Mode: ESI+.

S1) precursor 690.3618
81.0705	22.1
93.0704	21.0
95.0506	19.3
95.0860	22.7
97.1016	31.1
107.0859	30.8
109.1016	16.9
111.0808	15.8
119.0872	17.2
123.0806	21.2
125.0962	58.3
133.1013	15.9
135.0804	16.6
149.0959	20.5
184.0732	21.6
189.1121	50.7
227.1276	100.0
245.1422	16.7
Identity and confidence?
Low-mass fragments fit 111.0808 C7H11O+, 109.1016 C8H13+, 107.0859 C8H11+, 97.1016 C7H13+, 95.0860 C7H11+, 93.0704 C7H9+, 81.0705 C6H9+. No confident formula. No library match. Elutes at 4.6 min.

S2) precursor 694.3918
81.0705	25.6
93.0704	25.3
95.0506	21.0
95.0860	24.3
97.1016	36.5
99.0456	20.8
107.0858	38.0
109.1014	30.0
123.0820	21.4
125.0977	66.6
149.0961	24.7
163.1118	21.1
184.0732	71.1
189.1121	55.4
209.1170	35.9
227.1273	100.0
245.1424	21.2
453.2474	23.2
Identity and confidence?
Low-mass fragments fit 163.1118 C11H15O+, 109.1014 C8H13+, 107.0858 C8H11+, 97.1016 C7H13+, 95.0860 C7H11+, 93.0704 C7H9+, 81.0705 C6H9+. No confident formula. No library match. Elutes at 4.6 min.

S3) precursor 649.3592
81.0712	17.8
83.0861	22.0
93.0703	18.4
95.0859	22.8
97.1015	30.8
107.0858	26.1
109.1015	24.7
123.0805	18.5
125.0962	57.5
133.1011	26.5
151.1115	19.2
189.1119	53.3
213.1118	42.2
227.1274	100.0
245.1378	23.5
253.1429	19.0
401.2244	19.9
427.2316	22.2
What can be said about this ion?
Low-mass fragments fit 151.1115 C10H15O+, 109.1015 C8H13+, 107.0858 C8H11+, 97.1015 C7H13+, 95.0859 C7H11+, 93.0703 C7H9+, 83.0861 C6H11+. No confident formula. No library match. Elutes at 4.6 min.

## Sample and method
Sample origin: Homo sapiens
MS platform: Q Exactive
Preparation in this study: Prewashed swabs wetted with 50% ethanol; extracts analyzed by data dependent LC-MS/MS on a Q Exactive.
Sample: extract: 50% ethanol swab; material: skin and surface swab
Study: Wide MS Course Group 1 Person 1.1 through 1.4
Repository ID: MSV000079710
